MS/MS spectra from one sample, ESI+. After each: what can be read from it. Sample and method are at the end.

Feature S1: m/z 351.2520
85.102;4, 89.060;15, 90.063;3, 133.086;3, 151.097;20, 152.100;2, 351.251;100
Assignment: Low-mass fragments fit 89.060 C4H9O2+, 85.102 C6H13+. Possible markers: 89.060 (polyethylene glycol unit). tR 5.5 min.

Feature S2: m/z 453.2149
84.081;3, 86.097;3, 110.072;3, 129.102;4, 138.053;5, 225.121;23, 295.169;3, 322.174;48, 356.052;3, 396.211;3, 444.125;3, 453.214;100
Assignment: Likely formula C19H34N4O5S ([M+Na]+, ion C19H34N4NaO5S+). Class: Polypeptides. This ion alone may not settle the call. tR 2.2 min.
Peaks: 84.081 = C5H10N+ | 86.097 = C5H12N+ | 110.072 = C5H8N3+ | 129.102 = C6H13N2O+ | 138.053 = C5H9NNaO2+ | 322.174 = C14H25N3NaO4+ | 453.214 = C19H34N4NaO5S+ precursor

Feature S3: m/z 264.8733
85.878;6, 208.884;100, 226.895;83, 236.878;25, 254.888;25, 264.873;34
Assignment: Reads as inorganic or metal-containing ion. tR 7.8 min.

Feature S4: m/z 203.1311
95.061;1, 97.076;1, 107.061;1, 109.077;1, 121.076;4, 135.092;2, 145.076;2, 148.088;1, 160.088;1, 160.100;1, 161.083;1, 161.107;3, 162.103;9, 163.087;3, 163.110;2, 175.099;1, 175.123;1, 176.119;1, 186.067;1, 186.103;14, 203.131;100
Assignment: Best ion formula, uncertain: C11H15N4+. tR 7.7 min.
Peaks: 95.061 = C5H7N2+ | 97.076 = C5H9N2+ | 107.061 = C6H7N2+ | 109.077 = C6H9N2+ | 121.076 = C7H9N2+ | 135.092 = C8H11N2+ | 145.076 = C9H9N2+ | 148.088 = C8H10N3+ | 160.088 = C9H10N3+ | 161.083 = C8H9N4+ | 161.107 = C10H13N2+ | 162.103 = C9H12N3+ | 163.110 = C9H13N3+• | 175.099 = C9H11N4+ | 176.119 = C10H14N3+ | 186.103 = C11H12N3+ | 203.131 = C11H15N4+ precursor

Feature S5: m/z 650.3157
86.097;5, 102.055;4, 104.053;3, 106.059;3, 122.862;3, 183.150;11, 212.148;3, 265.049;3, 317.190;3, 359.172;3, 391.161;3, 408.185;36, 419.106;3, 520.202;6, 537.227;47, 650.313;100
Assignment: Likely formula C27H45N7O10 ([M+Na]+, ion C27H45N7NaO10+). tR 2.1 min.
Peaks: 86.097 = C5H12N+ | 102.055 = C4H8NO2+ | 183.150 = C10H19N2O+ | 419.106 = C17H20N2NaO9+ | 520.202 = C21H31N5NaO9+ | 650.313 = C27H45N7NaO10+ precursor

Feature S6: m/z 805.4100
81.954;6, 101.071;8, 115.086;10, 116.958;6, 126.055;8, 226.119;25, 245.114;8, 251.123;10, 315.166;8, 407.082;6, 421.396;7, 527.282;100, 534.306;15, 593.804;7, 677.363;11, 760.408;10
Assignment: Low-mass fragments fit 115.086 C5H11N2O+, 101.071 C4H9N2O+. tR 2.6 min.

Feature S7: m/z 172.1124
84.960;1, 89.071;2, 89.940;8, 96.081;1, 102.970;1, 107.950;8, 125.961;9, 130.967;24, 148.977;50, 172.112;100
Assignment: Reads as inorganic or metal-containing ion. tR 8.7 min.

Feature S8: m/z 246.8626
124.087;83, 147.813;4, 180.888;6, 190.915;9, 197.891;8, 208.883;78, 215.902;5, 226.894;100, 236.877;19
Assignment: Reads as inorganic or metal-containing ion. tR 7.8 min.

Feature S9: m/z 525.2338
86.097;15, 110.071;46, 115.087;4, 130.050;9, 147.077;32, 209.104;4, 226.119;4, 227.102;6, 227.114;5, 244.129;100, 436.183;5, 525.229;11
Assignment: Low-mass fragments fit 130.050 C5H8NO3+, 86.097 C5H12N+. Possible markers: 86.097 (leucine or isoleucine immonium). tR 1.9 min.

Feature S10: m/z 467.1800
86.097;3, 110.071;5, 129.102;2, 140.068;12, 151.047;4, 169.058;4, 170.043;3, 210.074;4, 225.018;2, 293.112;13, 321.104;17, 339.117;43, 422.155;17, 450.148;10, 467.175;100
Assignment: Low-mass fragments fit 86.097 C5H12N+. Ranked ion formulas (unconfirmed): C23H28N2NaO7+, score 0.21. tR 1.7 min.

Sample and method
Acquired on: Q Exactive
This injection: run type: medium control; medium: LB agar
Title: Pseud Bac timecourse 2
Accession: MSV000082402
